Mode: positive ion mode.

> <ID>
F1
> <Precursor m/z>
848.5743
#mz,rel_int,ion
184.073,999,C5H15NO4P+
848.564,170,
185.073,47,
Call: Likely the lipid PC 40:7;O (C48H82NO9P, [M+H]+). A better scan would help confirm this. Retention 183 s. Collision energy 20.

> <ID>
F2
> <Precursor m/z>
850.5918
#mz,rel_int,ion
184.072,999,C5H15NO4P+
850.587,342,precursor
185.076,75,
848.541,32,
Call: C48H85NO9P+; most likely C48H84NO9P as [M+H]+. No structure assigned. Likely class: Glycerophospholipids. Retention 183 s. Collision energy 20.

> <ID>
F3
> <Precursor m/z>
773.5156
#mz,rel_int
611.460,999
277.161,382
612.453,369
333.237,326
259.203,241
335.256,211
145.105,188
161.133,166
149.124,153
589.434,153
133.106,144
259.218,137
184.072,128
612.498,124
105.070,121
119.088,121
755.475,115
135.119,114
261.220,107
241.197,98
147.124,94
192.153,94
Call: Losses from the precursor: C6H10O5 to 611.460. Low-mass fragments fit 161.133 C12H17+, 147.124 C5H15N4O+. Retention 179 s. Collision energy 20.

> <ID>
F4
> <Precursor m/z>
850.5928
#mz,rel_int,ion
184.072,999,C5H15NO4P+
850.591,292,
185.078,54,
Call: C48H85NO9P+; most likely C48H84NO9P as [M+H]+. No structure assigned. Retention 184 s. Collision energy 20.

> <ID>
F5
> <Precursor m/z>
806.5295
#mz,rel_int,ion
609.445,999,
335.253,797,
611.463,615,
610.454,530,
335.269,399,C18H40O3P+
665.528,368,
665.500,349,
259.206,288,C18H27O+
666.506,266,
275.202,254,C18H27O2+
387.301,254,
612.458,213,
175.150,191,
349.240,181,
665.475,155,
219.173,152,C15H23O+
611.436,146,
147.116,146,C11H15+
135.121,144,
666.535,137,
387.279,136,
349.223,135,
Call: Ion formula probably C45H77NO9P+. A better scan would help confirm this. Retention 179 s. Collision energy 20.

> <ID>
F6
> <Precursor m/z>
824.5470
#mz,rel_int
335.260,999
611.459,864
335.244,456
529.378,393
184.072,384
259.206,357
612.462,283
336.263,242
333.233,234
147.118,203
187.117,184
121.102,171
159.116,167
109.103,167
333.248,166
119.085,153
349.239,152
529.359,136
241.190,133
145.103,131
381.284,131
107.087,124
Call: Low-mass fragments fit 121.102 C9H13+, 107.087 C8H11+. Retention 179 s. Collision energy 20.

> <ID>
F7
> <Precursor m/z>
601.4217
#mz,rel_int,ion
221.153,999,C14H21O2+
165.092,341,C10H13O2+
159.117,258,C12H15+
133.103,221,C10H13+
121.094,190,
171.117,185,C13H15+
157.101,183,C12H13+
107.085,175,C8H11+
147.082,172,C10H11O+
131.094,158,
601.421,157,precursor
119.086,156,C9H11+
197.133,138,C15H17+
203.143,133,C14H19O+
145.103,130,
147.114,122,
195.122,115,
583.441,114,
222.150,111,
199.151,108,
183.116,104,C14H15+
135.116,104,C10H15+
Call: Ion formula probably C40H57O4+. Retention 184 s. Collision energy 20.

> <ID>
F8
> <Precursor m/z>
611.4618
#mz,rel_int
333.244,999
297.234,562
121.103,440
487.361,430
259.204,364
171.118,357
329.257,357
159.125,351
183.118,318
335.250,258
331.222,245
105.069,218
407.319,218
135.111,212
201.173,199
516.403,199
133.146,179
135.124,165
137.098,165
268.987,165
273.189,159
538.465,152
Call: Low-mass fragments fit 135.111 C5H15N2O2+, 133.146 C5H17N4+, 121.103 C9H13+. Retention 181 s. Collision energy 20.

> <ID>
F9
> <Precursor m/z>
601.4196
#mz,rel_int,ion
221.154,999,C14H21O2+
157.101,771,C12H13+
165.089,744,
183.114,653,
119.086,632,C9H11+
145.102,572,C11H13+
171.117,542,C13H15+
121.102,499,C9H13+
159.115,472,C12H15+
107.085,443,C8H11+
133.096,395,
195.116,360,C15H15+
123.079,339,
209.130,339,
185.131,310,C14H17+
175.116,300,
222.148,284,
147.115,283,
131.087,279,C10H11+
227.136,274,
143.086,270,C11H11+
601.416,268,
Call: Ion formula probably C40H57O4+. Retention 182 s. Collision energy 20.

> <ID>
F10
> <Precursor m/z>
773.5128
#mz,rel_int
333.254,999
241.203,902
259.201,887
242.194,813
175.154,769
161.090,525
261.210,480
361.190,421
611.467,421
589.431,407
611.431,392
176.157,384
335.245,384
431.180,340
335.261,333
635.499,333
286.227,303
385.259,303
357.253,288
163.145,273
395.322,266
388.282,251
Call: Losses from the precursor: C6H10O5 to 611.467. Low-mass fragments fit 161.090 C6H13N2O3+. Retention 181 s. Collision energy 20.

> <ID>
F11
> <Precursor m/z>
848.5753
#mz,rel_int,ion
184.073,999,C5H15NO4P+
848.576,297,precursor
185.079,44,
518.316,34,
Call: Likely the lipid PC 40:7;O (C48H82NO9P, [M+H]+). Retention 181 s. Collision energy 20.

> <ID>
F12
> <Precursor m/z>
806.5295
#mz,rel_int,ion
609.445,999,
335.261,847,
665.515,709,C43H69O5+
666.519,667,C39H73NO5P+
387.292,469,
611.466,427,
610.453,334,
612.465,208,
219.177,195,
665.479,159,
610.470,139,
275.204,134,
259.202,131,
145.100,124,C11H13+
257.198,123,
336.265,116,
349.255,101,
349.239,100,C21H33O4+
334.257,97,
806.525,96,precursor
289.205,95,
173.135,89,
Call: Ion formula probably C45H77NO9P+. A better scan would help confirm this. Retention 178 s. Collision energy 20.

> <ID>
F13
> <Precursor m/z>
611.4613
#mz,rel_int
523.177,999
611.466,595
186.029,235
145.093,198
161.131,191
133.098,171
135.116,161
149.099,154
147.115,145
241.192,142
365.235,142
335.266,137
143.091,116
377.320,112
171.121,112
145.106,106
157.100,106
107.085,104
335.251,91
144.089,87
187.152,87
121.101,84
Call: No annotation. Retention 179 s. Collision energy 20.

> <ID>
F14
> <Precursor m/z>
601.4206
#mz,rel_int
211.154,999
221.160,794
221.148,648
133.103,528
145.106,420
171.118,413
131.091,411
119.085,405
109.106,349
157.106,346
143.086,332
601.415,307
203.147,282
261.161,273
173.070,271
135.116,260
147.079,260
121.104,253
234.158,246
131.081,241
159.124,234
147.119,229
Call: Ion formula C40H57O4+; adduct and structure open. A better scan would help confirm this. Much of the strong signal is not assigned to this ion. Retention 180 s. Collision energy 20.

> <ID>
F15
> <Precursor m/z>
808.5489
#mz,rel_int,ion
259.206,999,C18H27O+
335.256,750,C21H35O3+
612.462,720,
611.462,648,
610.460,530,
145.100,415,C11H13+
666.503,338,
333.246,248,
117.074,240,
757.521,237,
335.271,232,
135.118,220,C10H15+
610.437,218,
614.440,218,
668.516,212,
121.100,174,C9H13+
337.266,174,
336.272,143,
336.256,139,C20H34NO3+
792.503,134,
219.177,134,C15H23O+
388.288,127,
Call: Likely the lipid PE 40:6;O (C45H78NO9P, [M+H]+). A better scan would help confirm this. Retention 180 s. Collision energy 20.

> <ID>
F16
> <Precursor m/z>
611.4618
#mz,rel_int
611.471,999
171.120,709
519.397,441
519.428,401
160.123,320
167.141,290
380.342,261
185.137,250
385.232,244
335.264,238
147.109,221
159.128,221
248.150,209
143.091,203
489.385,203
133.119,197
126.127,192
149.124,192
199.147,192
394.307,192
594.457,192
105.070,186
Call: Low-mass fragments fit 126.127 C8H16N+. Retention 180 s. Collision energy 20.

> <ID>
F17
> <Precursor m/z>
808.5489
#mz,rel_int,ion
335.252,999,
611.470,759,
611.431,668,
147.119,630,
612.467,624,
610.458,514,
665.507,449,
609.446,433,
367.260,369,
352.256,319,
121.102,309,C9H13+
519.393,289,
667.522,275,
259.203,252,C18H27O+
666.533,242,
613.480,228,
108.953,212,
241.202,201,
109.103,198,
388.290,181,
667.553,176,
149.132,171,C11H17+
Call: Likely the lipid PE 40:6;O (C45H78NO9P, [M+H]+). A better scan would help confirm this. Retention 181 s. Collision energy 20.

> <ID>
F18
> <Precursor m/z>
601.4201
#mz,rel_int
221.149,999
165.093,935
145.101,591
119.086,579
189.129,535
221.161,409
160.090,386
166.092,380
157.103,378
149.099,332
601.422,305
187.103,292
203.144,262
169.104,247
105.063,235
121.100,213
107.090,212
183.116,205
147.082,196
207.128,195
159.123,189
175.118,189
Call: Ion formula C40H57O4+; adduct and structure open. A better scan would help confirm this. Much of the strong signal is not assigned to this ion. Retention 179 s. Collision energy 20.

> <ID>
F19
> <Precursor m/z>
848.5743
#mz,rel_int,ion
184.073,999,C5H15NO4P+
848.580,226,precursor
185.078,65,
Call: Likely the lipid PC 40:7;O (C48H82NO9P, [M+H]+). Retention 182 s. Collision energy 20.

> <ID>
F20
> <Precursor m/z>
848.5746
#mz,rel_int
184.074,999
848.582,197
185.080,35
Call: Likely the lipid PC 40:7;O (C48H82NO9P, [M+H]+). A better scan would help confirm this. Retention 179 s. Collision energy 20.

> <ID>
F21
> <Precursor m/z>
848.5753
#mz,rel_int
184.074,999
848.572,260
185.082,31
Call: Likely the lipid PC 40:7;O (C48H82NO9P, [M+H]+). Retention 180 s. Collision energy 20.

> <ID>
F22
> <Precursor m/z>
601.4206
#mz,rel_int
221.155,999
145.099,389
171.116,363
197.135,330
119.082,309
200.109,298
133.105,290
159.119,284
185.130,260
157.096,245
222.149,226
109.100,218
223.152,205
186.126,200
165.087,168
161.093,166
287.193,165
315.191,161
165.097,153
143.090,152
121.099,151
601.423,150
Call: Ion formula C40H57O4+; adduct and structure open. A better scan would help confirm this. Much of the strong signal is not assigned to this ion. Retention 181 s. Collision energy 20.

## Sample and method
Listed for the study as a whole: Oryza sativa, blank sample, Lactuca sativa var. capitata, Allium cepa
Mass spectrometer: Waters Xevo G2 Q-Tof
Sample: growth med: soil (promix and vermiculite); tissue: leaf, stem; cultivar: Syakitto; organism: Cucumis sativus
Dataset: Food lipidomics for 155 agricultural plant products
